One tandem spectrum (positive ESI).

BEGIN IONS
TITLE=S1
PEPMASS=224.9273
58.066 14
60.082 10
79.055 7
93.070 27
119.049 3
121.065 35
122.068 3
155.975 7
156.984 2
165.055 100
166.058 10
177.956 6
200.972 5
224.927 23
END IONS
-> No annotation. It comes off at 852 s.

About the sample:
Mass spectrometer: Q Exactive Plus
Run type: pooled QC
Project: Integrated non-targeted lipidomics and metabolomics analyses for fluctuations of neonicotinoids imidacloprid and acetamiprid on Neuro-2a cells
